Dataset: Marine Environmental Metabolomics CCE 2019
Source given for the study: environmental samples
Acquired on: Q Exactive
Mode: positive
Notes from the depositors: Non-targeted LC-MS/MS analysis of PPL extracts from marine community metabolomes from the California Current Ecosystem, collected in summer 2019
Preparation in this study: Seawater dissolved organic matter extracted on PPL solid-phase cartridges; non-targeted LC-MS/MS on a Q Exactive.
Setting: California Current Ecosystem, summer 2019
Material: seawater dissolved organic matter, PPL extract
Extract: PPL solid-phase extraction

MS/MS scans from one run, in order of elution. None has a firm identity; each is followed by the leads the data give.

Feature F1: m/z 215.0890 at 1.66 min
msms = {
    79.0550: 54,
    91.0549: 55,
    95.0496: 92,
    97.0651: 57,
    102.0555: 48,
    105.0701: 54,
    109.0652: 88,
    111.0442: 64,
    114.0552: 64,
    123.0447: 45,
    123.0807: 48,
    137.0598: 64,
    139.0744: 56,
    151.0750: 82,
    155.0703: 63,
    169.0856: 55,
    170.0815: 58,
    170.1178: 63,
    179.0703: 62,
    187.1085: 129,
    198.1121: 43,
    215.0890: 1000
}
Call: Best ion formula, uncertain: C8H16NaO5+. Estimated probability 0.67.
Peaks:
- 79.0550: C6H7+
- 91.0549: C7H7+
- 95.0496: C6H7O+
- 97.0651: C6H9O+
- 105.0701: C8H9+
- 109.0652: C7H9O+
- 111.0442: C6H7O2+
- 123.0447: C7H7O2+
- 123.0807: C8H11O+
- 137.0598: C8H9O2+
- 139.0744: C6H12NaO2+
- 155.0703: C8H11O3+
- 215.0890: C8H16NaO5+ precursor

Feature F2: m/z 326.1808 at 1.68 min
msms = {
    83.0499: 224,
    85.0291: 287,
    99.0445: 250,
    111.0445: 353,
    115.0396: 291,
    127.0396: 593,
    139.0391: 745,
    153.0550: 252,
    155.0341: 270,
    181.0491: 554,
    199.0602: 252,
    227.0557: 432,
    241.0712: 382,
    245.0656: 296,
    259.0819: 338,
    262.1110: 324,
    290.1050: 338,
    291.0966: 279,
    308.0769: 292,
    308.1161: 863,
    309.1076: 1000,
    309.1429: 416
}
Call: Small ions: 153.0550 C8H9O3+, 127.0396 C6H7O3+, 115.0396 C5H7O3+, 111.0445 C6H7O2+, 99.0445 C5H7O2+, 85.0291 C4H5O2+, 83.0499 C5H7O+.

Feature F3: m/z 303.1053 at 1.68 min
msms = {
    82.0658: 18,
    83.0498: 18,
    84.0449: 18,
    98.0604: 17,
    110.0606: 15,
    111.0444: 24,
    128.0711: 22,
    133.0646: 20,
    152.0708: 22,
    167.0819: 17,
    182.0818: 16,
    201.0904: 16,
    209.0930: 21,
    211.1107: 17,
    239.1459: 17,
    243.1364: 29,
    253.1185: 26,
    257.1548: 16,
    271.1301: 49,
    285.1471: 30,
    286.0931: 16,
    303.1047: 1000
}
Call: Best ion formula, uncertain: C11H20NaO8+. Another ion of the same compound would help confirm this.

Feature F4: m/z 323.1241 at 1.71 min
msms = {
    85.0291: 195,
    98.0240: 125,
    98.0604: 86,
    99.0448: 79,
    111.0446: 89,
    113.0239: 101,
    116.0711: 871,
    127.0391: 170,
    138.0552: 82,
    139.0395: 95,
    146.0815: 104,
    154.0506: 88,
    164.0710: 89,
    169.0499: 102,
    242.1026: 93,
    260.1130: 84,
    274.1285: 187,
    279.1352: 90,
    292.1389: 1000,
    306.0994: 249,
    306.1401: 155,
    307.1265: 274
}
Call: Best ion formula, uncertain: C15H19N2O6+. This scan alone may not settle the call. Estimated probability 0.89.
Peaks:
- 85.0291: C4H5O2+
- 98.0240: C4H4NO2+
- 98.0604: C5H8NO+
- 99.0448: C5H7O2+
- 111.0446: C6H7O2+
- 113.0239: C5H5O3+
- 116.0711: C5H10NO2+
- 127.0391: C6H7O3+
- 138.0552: C7H8NO2+
- 139.0395: C7H7O3+
- 146.0815: C6H12NO3+
- 154.0506: C7H8NO3+
- 164.0710: C9H10NO2+
- 169.0499: C8H9O4+
- 242.1026: C11H16NO5+
- 279.1352: C14H19N2O4+
- 306.0994: C15H16NO6+

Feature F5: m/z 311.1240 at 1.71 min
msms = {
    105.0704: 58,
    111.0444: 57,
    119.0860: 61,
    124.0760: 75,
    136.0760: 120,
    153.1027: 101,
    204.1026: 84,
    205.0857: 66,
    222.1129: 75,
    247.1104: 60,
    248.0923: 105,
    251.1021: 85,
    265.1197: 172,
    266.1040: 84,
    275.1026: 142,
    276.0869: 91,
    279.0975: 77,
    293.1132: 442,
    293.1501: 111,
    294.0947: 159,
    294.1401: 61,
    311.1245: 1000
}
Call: C14H19N2O6+; most likely C14H18N2O6 as [M+H]+. No structure assigned. Estimated probability 0.83.
Peaks:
- 105.0704: C8H9+
- 111.0444: C6H7O2+
- 119.0860: C9H11+
- 124.0760: C7H10NO+
- 136.0760: C8H10NO+
- 153.1027: C8H13N2O+
- 204.1026: C12H14NO2+
- 222.1129: C12H16NO3+
- 248.0923: C13H14NO4+
- 265.1197: C13H17N2O4+
- 266.1040: C13H16NO5+
- 275.1026: C14H15N2O4+
- 276.0869: C14H14NO5+
- 279.0975: C13H15N2O5+
- 293.1132: C14H17N2O5+
- 311.1245: C14H19N2O6+ precursor

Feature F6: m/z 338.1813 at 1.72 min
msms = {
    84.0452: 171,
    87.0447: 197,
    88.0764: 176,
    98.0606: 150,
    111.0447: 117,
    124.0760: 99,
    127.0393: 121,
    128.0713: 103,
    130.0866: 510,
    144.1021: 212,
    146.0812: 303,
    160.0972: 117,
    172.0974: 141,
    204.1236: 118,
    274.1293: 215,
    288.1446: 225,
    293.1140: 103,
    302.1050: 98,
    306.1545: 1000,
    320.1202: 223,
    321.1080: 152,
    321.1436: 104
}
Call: C14H28NO8+; most likely C14H27NO8 as [M+H]+. No structure assigned. Estimated probability 0.85.
Peaks:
- 84.0452: C4H6NO+
- 87.0447: C4H7O2+
- 88.0764: C4H10NO+
- 98.0606: C5H8NO+
- 111.0447: C6H7O2+
- 124.0760: C7H10NO+
- 127.0393: C6H7O3+
- 128.0713: C6H10NO2+
- 130.0866: C6H12NO2+
- 144.1021: C7H14NO2+
- 146.0812: C6H12NO3+
- 160.0972: C7H14NO3+
- 172.0974: C8H14NO3+
- 204.1236: C9H18NO4+
- 274.1293: C12H20NO6+
- 288.1446: C13H22NO6+

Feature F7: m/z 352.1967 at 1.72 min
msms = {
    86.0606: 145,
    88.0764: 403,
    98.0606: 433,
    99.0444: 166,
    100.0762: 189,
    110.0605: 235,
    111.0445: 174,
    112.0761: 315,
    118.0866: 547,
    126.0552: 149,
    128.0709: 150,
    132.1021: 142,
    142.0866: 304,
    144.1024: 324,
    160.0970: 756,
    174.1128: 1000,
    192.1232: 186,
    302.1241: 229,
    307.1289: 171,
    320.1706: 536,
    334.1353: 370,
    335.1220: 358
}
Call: C15H30NO8+; most likely C15H29NO8 as [M+H]+. No structure assigned. Estimated probability 0.74.
Peaks:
- 86.0606: C4H8NO+
- 88.0764: C4H10NO+
- 98.0606: C5H8NO+
- 99.0444: C5H7O2+
- 100.0762: C5H10NO+
- 110.0605: C6H8NO+
- 111.0445: C6H7O2+
- 112.0761: C6H10NO+
- 118.0866: C5H12NO2+
- 126.0552: C6H8NO2+
- 128.0709: C6H10NO2+
- 132.1021: C6H14NO2+
- 142.0866: C7H12NO2+
- 144.1024: C7H14NO2+
- 160.0970: C7H14NO3+
- 174.1128: C8H16NO3+
- 192.1232: C8H18NO4+
- 320.1706: C14H26NO7+

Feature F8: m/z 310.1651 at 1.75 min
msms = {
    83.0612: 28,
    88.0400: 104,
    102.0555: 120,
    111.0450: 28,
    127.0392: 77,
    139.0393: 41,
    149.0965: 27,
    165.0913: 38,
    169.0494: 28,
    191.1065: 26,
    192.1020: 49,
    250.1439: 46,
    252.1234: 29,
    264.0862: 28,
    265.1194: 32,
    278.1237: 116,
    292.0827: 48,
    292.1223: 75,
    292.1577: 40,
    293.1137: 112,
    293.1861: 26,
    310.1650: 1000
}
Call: Best ion formula, uncertain: C16H24NO5+. Estimated probability 0.75.
Peaks:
- 88.0400: C3H6NO2+
- 102.0555: C4H8NO2+
- 111.0450: C6H7O2+
- 127.0392: C6H7O3+
- 139.0393: C7H7O3+
- 149.0965: C10H13O+
- 165.0913: C10H13O2+
- 169.0494: C8H9O4+
- 191.1065: C12H15O2+
- 192.1020: C11H14NO2+
- 250.1439: C14H20NO3+
- 252.1234: C13H18NO4+
- 310.1650: C16H24NO5+ precursor

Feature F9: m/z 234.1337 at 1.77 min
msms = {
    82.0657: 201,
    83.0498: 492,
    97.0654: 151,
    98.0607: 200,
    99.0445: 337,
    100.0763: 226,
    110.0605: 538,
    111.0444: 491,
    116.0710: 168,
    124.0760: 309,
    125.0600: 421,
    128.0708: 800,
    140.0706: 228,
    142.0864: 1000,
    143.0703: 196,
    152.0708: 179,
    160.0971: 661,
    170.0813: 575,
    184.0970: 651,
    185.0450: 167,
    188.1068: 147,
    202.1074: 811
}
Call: [M+H]+ of C10H19NO5; a weak lead is N-(4-hydroxy-2,5-dimethoxy-6-methyloxan-3-yl)acetamide, COC1OC(C)C(OC)C(O)C1NC(C)=O or something close to it. Class: Organooxygen compounds. Estimated probability 0.51.
Peaks:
- 82.0657: C5H8N+
- 83.0498: C5H7O+
- 97.0654: C6H9O+
- 98.0607: C5H8NO+
- 99.0445: C5H7O2+
- 100.0763: C5H10NO+
- 110.0605: C6H8NO+
- 111.0444: C6H7O2+
- 116.0710: C5H10NO2+
- 124.0760: C7H10NO+
- 125.0600: C7H9O2+
- 128.0708: C6H10NO2+
- 140.0706: C7H10NO2+
- 142.0864: C7H12NO2+
- 143.0703: C7H11O3+
- 152.0708: C8H10NO2+
- 160.0971: C7H14NO3+
- 170.0813: C8H12NO3+
- 184.0970: C9H14NO3+
- 202.1074: C9H16NO4+

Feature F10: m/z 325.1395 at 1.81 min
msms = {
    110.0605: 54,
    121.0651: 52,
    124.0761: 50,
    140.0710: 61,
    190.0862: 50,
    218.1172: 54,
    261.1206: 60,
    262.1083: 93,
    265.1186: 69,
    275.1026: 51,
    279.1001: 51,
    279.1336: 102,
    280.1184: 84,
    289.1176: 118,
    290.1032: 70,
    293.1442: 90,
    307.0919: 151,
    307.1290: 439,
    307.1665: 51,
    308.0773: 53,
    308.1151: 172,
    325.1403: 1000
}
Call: C15H21N2O6+; most likely C15H20N2O6 as [M+H]+. No structure assigned. Estimated probability 0.85.
Peaks:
- 110.0605: C6H8NO+
- 121.0651: C8H9O+
- 124.0761: C7H10NO+
- 140.0710: C7H10NO2+
- 190.0862: C11H12NO2+
- 262.1083: C14H16NO4+
- 265.1186: C13H17N2O4+
- 275.1026: C14H15N2O4+
- 280.1184: C14H18NO5+
- 290.1032: C15H16NO5+
- 307.1290: C15H19N2O5+
- 308.1151: C15H18NO6+
- 325.1403: C15H21N2O6+ precursor

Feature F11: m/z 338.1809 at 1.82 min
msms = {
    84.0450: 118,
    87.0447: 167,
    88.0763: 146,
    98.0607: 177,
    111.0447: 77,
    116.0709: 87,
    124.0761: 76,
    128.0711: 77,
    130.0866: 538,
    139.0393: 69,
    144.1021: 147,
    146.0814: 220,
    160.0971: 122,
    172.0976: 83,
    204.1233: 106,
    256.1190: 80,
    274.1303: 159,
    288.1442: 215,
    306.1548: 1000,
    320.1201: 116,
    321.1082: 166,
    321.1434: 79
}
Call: C14H28NO8+; most likely C14H27NO8 as [M+H]+. No structure assigned. Estimated probability 0.84.
Peaks:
- 84.0450: C4H6NO+
- 87.0447: C4H7O2+
- 88.0763: C4H10NO+
- 98.0607: C5H8NO+
- 111.0447: C6H7O2+
- 116.0709: C5H10NO2+
- 124.0761: C7H10NO+
- 128.0711: C6H10NO2+
- 130.0866: C6H12NO2+
- 139.0393: C7H7O3+
- 144.1021: C7H14NO2+
- 146.0814: C6H12NO3+
- 160.0971: C7H14NO3+
- 172.0976: C8H14NO3+
- 204.1233: C9H18NO4+
- 256.1190: C12H18NO5+
- 274.1303: C12H20NO6+
- 288.1442: C13H22NO6+
- 306.1548: C13H24NO7+

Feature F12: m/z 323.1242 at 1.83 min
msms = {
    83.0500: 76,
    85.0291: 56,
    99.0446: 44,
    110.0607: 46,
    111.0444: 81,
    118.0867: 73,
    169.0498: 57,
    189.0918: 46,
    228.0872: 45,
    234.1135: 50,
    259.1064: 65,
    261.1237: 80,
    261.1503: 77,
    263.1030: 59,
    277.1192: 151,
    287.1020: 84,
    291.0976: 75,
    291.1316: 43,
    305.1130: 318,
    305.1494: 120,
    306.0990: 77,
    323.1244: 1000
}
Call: Ion formula C15H19N2O6+; adduct and structure open. Estimated probability 0.99.
Peaks:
- 83.0500: C5H7O+
- 85.0291: C4H5O2+
- 99.0446: C5H7O2+
- 110.0607: C6H8NO+
- 111.0444: C6H7O2+
- 118.0867: C5H12NO2+
- 169.0498: C8H9O4+
- 189.0918: C12H13O2+
- 228.0872: C10H14NO5+
- 234.1135: C13H16NO3+
- 259.1064: C11H17NO6+•
- 261.1237: C14H17N2O3+
- 263.1030: C13H15N2O4+
- 277.1192: C14H17N2O4+
- 291.0976: C14H15N2O5+
- 306.0990: C15H16NO6+
- 323.1244: C15H19N2O6+ precursor

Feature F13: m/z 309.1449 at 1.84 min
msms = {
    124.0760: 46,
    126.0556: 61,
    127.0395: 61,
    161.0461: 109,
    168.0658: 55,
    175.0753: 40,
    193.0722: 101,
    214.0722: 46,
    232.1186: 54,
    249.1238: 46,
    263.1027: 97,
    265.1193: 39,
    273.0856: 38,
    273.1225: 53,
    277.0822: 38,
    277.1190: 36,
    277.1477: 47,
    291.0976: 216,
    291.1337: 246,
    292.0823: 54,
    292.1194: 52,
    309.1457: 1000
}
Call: Best ion formula, uncertain: C15H21N2O5+. Estimated probability 0.59.
Peaks:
- 124.0760: C7H10NO+
- 126.0556: C6H8NO2+
- 127.0395: C6H7O3+
- 161.0461: C6H9O5+
- 168.0658: C8H10NO3+
- 175.0753: C11H11O2+
- 214.0722: C9H12NO5+
- 232.1186: C10H18NO5+
- 249.1238: C13H17N2O3+
- 263.1027: C13H15N2O4+
- 265.1193: C13H17N2O4+
- 277.1190: C14H17N2O4+
- 292.1194: C15H18NO5+
- 309.1457: C15H21N2O5+ precursor

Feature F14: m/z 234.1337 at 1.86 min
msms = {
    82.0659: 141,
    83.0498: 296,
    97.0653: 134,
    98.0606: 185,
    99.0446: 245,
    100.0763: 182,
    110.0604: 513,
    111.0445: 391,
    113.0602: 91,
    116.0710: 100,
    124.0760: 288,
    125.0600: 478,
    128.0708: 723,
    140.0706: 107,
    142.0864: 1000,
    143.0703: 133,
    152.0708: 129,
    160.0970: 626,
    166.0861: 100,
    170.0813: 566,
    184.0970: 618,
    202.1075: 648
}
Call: [M+H]+ of C10H19NO5; a weak lead is N-(4-hydroxy-2,5-dimethoxy-6-methyloxan-3-yl)acetamide, COC1OC(C)C(OC)C(O)C1NC(C)=O or something close to it. Class: Organooxygen compounds. Estimated probability 0.51.
Peaks:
- 82.0659: C5H8N+
- 83.0498: C5H7O+
- 97.0653: C6H9O+
- 98.0606: C5H8NO+
- 99.0446: C5H7O2+
- 100.0763: C5H10NO+
- 110.0604: C6H8NO+
- 111.0445: C6H7O2+
- 113.0602: C6H9O2+
- 116.0710: C5H10NO2+
- 124.0760: C7H10NO+
- 125.0600: C7H9O2+
- 128.0708: C6H10NO2+
- 140.0706: C7H10NO2+
- 142.0864: C7H12NO2+
- 143.0703: C7H11O3+
- 152.0708: C8H10NO2+
- 160.0970: C7H14NO3+
- 166.0861: C9H12NO2+
- 170.0813: C8H12NO3+
- 184.0970: C9H14NO3+
- 202.1075: C9H16NO4+

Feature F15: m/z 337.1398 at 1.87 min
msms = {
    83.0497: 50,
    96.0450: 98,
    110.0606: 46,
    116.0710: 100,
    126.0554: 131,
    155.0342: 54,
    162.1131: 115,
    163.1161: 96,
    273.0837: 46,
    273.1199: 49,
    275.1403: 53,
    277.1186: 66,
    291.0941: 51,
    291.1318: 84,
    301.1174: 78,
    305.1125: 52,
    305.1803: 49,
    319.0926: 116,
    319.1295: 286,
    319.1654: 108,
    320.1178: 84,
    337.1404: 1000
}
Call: Best ion formula, uncertain: C16H21N2O6+. Estimated probability 0.52.
Peaks:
- 83.0497: C5H7O+
- 96.0450: C5H6NO+
- 110.0606: C6H8NO+
- 116.0710: C5H10NO2+
- 126.0554: C6H8NO2+
- 155.0342: C7H7O4+
- 162.1131: C7H16NO3+
- 275.1403: C15H19N2O3+
- 277.1186: C14H17N2O4+
- 319.1295: C16H19N2O5+
- 337.1404: C16H21N2O6+ precursor
